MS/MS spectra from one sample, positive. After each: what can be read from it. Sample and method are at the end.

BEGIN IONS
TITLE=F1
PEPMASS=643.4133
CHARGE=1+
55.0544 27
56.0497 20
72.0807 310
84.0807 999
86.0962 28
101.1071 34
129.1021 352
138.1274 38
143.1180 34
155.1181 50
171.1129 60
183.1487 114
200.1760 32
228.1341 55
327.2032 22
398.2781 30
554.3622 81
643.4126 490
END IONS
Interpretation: Small ions: 171.1129 C8H15N2O2+, 129.1021 C6H13N2O+, 84.0807 C5H10N+, 72.0807 C4H10N+. Often a marker: 84.0807 (lysine or pipecolate immonium); isomers are possible. No confident formula. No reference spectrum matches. RT = 3.3 min

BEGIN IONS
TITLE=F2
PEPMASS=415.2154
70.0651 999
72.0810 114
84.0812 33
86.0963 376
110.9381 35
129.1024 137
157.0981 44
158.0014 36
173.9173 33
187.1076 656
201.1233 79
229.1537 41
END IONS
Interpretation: Small ions: 129.1024 C6H13N2O+, 86.0963 C5H12N+, 72.0810 C4H10N+, 70.0651 C4H8N+. Often a marker: 86.0963 (leucine or isoleucine immonium), 70.0651 (proline immonium); isomers are possible. No confident formula. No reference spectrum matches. RT = 3.5 min

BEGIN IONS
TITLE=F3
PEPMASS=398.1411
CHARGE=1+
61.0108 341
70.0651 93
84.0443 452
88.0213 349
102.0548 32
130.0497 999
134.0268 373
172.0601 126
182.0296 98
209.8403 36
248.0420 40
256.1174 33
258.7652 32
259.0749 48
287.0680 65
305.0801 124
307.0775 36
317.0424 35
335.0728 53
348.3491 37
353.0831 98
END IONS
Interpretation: Ranked ion formulas (unconfirmed): C14H28N3O6S2+ 0.53; C22H24NO4S+ 0.20. The first would be C14H27N3O6S2 as [M+H]+. If C14H28N3O6S2+: fragments: 353.0831 C12H21N2O6S2+, 335.0728 C12H19N2O5S2+, 305.0801 C11H17N2O6S+, 259.0749 C10H15N2O4S+, 182.0296 C5H12NO2S2+, 172.0601 C7H10NO4+, 134.0268 C4H8NO2S+, 130.0497 C5H8NO3+, 88.0213 C3H6NS+, 84.0443 C4H6NO+, 70.0651 C4H8N+, 61.0108 C2H5S+. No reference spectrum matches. RT = 3.7 min

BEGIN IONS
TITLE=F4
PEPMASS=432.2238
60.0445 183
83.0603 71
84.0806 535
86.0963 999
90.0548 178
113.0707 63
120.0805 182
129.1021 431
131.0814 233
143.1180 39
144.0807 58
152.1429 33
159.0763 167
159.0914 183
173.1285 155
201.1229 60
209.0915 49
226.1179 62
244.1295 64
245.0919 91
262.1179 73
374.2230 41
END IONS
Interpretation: Tentative composition C21H30N5O5+. RT = 4.2 min.
Peak formulas, by exact mass: 262.1179 C13H16N3O3+; 245.0919 C13H13N2O3+; 244.1295 C10H18N3O4+; 226.1179 C10H16N3O3+; 209.0915 C10H13N2O3+; 201.1229 C9H17N2O3+; 173.1285 C8H17N2O2+; 159.0914 C10H11N2+; 159.0763 C6H11N2O3+; 144.0807 C10H10N+; 131.0814 C5H11N2O2+; 129.1021 C6H13N2O+; 120.0805 C8H10N+; 113.0707 C5H9N2O+; 90.0548 C3H8NO2+; 86.0963 C5H12N+; 84.0806 C5H10N+; 83.0603 C4H7N2+; 60.0445 C2H6NO+

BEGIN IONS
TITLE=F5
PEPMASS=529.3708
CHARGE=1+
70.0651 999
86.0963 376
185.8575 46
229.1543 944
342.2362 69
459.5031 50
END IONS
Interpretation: Tentative composition C25H49N6O6+. This ion alone may not settle the call. RT = 4.4 min.
Peak formulas, by exact mass: 229.1543 C11H21N2O3+; 86.0963 C5H12N+; 70.0651 C4H8N+

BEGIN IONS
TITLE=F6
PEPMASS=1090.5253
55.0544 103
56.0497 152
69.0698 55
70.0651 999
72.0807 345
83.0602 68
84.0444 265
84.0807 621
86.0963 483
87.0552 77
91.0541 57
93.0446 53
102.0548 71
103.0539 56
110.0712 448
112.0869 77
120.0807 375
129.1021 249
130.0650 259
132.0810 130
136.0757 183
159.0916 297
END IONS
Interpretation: Small ions: 159.0916 C10H11N2+, 136.0757 C8H10NO+, 132.0810 C9H10N+, 130.0650 C9H8N+, 129.1021 C6H13N2O+, 120.0807 C8H10N+, 112.0869 C5H10N3+, 110.0712 C5H8N3+, 103.0539 C8H7+, 102.0548 C4H8NO2+, 93.0446 C5H5N2+, 91.0541 C7H7+, 87.0552 C3H7N2O+, 86.0963 C5H12N+, 84.0807 C5H10N+, 84.0444 C4H6NO+, 83.0602 C4H7N2+, 72.0807 C4H10N+, 70.0651 C4H8N+, 69.0698 C5H9+, 56.0497 C3H6N+, 55.0544 C4H7+. Often a marker: 159.0916 (tryptophan immonium), 136.0757 (tyrosine immonium), 130.0650 (indole methylene); isomers are possible. No confident formula. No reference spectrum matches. RT = 4.9 min

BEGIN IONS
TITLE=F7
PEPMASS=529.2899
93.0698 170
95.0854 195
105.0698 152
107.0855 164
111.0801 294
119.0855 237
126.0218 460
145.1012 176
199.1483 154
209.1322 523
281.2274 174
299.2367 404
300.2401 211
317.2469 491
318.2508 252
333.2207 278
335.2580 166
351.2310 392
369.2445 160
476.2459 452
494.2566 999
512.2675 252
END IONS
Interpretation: Small ions: 145.1012 C11H13+, 119.0855 C9H11+, 111.0801 C7H11O+, 107.0855 C8H11+, 105.0698 C8H9+, 95.0854 C7H11+, 93.0698 C7H9+. No confident formula. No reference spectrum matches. RT = 4.9 min

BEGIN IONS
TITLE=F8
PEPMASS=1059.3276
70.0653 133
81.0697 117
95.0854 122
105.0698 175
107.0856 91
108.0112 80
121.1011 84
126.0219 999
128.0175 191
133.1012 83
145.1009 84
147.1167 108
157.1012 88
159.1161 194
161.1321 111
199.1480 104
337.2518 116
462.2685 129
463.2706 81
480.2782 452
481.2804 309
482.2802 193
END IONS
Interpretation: Small ions: 161.1321 C12H17+, 159.1161 C12H15+, 157.1012 C12H13+, 147.1167 C11H15+, 145.1009 C11H13+, 133.1012 C10H13+, 121.1011 C9H13+, 107.0856 C8H11+, 105.0698 C8H9+, 95.0854 C7H11+, 81.0697 C6H9+, 70.0653 C4H8N+. No confident formula. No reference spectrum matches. RT = 5.0 min

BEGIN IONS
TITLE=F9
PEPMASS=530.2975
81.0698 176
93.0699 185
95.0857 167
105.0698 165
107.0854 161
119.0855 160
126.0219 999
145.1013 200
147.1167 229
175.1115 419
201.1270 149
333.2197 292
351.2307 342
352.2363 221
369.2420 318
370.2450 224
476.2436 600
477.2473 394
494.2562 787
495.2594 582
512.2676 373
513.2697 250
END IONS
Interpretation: Likely formula C26H41NO7S ([M+NH4]+, ion C26H45N2O7S+). Class: Steroids and steroid derivatives. The selected precursor is its M+1 isotope peak. RT = 5.7 min

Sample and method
Source: Mus musculus
MS platform: Q Exactive
Study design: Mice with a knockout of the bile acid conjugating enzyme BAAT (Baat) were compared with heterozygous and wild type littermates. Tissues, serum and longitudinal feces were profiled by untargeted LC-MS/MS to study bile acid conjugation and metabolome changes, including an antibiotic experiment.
Material: gallbladder
Extract: 70% methanol
Genotype: wild type
Project: BAAT knockout mouse metabolome
